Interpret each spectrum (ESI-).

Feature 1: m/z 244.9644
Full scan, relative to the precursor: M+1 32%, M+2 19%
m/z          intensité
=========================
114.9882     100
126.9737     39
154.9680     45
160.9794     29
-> Likely inorganic or metal-containing ion. RT = 0.5 min Energy setting: 30.

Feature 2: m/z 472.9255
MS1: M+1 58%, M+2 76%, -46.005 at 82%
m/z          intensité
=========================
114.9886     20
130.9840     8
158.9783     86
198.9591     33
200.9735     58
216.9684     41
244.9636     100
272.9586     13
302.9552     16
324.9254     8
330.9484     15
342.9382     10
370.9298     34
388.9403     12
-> Likely inorganic or metal-containing ion. RT = 0.5 min Energy setting: 30.

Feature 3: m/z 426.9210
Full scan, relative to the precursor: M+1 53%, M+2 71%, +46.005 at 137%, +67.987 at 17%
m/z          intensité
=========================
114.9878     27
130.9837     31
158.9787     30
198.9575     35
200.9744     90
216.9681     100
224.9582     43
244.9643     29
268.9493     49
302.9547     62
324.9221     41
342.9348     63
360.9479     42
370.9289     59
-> Likely inorganic or metal-containing ion. RT = 0.5 min Energy setting: 30.

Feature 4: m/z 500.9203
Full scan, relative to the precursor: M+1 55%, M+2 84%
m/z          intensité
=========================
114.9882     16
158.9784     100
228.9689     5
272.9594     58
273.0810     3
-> Likely inorganic or metal-containing ion. RT = 0.5 min Energy setting: 30.

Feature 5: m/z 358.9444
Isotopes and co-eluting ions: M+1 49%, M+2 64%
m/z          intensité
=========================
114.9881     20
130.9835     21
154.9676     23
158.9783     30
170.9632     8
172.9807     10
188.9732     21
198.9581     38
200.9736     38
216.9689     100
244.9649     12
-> Likely inorganic or metal-containing ion. RT = 0.5 min Energy setting: 30.

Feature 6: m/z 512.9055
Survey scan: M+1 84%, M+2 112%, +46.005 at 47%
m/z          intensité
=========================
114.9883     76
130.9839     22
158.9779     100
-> Likely inorganic or metal-containing ion. RT = 0.5 min Energy setting: 30.

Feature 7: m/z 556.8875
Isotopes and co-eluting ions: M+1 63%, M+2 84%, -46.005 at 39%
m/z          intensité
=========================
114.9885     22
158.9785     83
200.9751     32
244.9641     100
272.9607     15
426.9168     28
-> Likely inorganic or metal-containing ion. RT = 0.5 min Energy setting: 30.

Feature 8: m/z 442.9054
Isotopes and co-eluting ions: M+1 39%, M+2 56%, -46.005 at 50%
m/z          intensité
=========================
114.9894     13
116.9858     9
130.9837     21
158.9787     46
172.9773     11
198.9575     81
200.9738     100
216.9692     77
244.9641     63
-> Likely inorganic or metal-containing ion. RT = 0.5 min Energy setting: 30.

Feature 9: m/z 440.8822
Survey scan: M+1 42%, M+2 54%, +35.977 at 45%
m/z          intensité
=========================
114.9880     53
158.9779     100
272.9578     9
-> Likely inorganic or metal-containing ion. A better scan would help confirm this. RT = 0.5 min Energy setting: 30.

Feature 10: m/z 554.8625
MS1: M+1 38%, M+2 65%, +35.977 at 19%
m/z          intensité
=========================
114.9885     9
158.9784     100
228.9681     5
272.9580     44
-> Likely inorganic or metal-containing ion. RT = 0.5 min Energy setting: 30.

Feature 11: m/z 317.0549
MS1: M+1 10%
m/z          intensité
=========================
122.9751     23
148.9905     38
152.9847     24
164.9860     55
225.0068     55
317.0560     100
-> Ion C9H17O10S-, likely [M-H]- of C9H18O10S; structure open. RT = 0.5 min Energy setting: 30.
Ranked candidates for C9H18O10S [M-H]-: O=S(=O)(O)CC1OC(OCC(O)CO)C(O)C(O)C1O (35%); O=S(=O)(O)CC1OC(OC(CO)CO)C(O)C(O)C1O (25%); something else (40%)
Assigned peaks: 122.9751 C2H3O4S-; 148.9905 C4H5O4S-; 164.9860 C4H5O5S-; 225.0068 C6H9O7S-; 317.0560 C9H17O10S- precursor

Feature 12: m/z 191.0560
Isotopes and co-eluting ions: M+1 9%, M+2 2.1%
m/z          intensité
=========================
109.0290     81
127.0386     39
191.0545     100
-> Ion C7H11O6-, likely [M+HCOO]- of C6H10O4; structure open. RT = 0.6 min Energy setting: 30.
Ranked candidates for C6H10O4 [M+HCOO]-: Conduritol, OC1C=CC(O)C(O)C1O (37%); something else (63%)
Assigned peaks: 109.0290 C6H5O2-; 191.0545 C7H11O6- precursor

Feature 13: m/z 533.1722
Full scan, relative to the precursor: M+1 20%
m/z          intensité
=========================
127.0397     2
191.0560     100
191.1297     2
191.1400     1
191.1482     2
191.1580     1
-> Best ion formula, uncertain: C19H33O17-. A better scan would help confirm this. RT = 0.6 min Energy setting: 30.
Assigned peaks: 191.0560 C7H11O6-

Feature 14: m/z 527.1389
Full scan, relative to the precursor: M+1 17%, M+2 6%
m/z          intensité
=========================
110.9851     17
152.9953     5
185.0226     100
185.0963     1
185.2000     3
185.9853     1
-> Candidate ion formulas, none certain: C27H29O7P2- (92% of fragment height); C16H32O17P- (87% of fragment height). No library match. RT = 0.6 min Energy setting: 30.

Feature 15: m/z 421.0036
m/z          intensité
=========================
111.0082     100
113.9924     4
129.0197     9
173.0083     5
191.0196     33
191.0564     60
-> Candidate ion formulas, none certain: C10H14O16P- (94% of fragment height). The first would be C10H15O16P as [M-H]-. Under C10H14O16P-: peaks explained: 191.0564 C7H11O6-, 191.0196 C6H7O7-, 173.0083 C6H5O6-, 129.0197 C5H5O4-, 111.0082 C5H3O3-. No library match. RT = 0.6 min Energy setting: 30.

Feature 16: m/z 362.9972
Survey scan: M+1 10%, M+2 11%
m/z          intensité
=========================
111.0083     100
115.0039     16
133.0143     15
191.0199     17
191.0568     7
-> Fragments with one fitting formula: 115.0039 C4H3O4-, 111.0083 C5H3O3-. Formula: undetermined. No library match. RT = 0.7 min Energy setting: 30.

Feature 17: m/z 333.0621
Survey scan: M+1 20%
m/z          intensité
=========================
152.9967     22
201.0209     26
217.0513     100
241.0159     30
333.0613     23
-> Best ion formula, uncertain: C16H13O8-. A better scan would help confirm this. RT = 0.7 min Energy setting: 30.
Ranked candidates for C16H14O8 [M-H]-: O=C(O)COc1cc(OCC(=O)O)c2c3c(c(=O)oc2c1)CCC3 (17%); something else (83%)
Assigned peaks: 217.0513 C12H9O4-; 333.0613 C16H13O8- precursor

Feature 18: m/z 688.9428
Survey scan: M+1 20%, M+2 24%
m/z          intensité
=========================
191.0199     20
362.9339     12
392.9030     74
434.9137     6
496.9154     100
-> Likely inorganic or metal-containing ion. RT = 0.7 min Energy setting: 30.

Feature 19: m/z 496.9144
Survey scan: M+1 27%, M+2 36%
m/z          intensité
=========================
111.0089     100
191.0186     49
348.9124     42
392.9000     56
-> Likely inorganic or metal-containing ion. A better scan would help confirm this. RT = 0.7 min Energy setting: 30.

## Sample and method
Sample origin: Ipomoea batatas
Instrument: Shimadzu LCMS-9030
Preparation in this study: Leaves ground in liquid nitrogen, extracted with 80% ice-cold methanol, sonicated, centrifuged, filtered (0.22 µm). Reversed-phase C18 UHPLC, Shimadzu LCMS-9030 qTOF, negative mode.
Study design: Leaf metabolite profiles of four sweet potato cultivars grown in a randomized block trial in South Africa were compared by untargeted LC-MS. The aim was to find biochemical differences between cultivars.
This injection: extract: 80% methanol; material: leaves; method: reversed-phase C18, negative mode, Shimadzu LCMS-9030 qTOF; strain: Blesbok
Title: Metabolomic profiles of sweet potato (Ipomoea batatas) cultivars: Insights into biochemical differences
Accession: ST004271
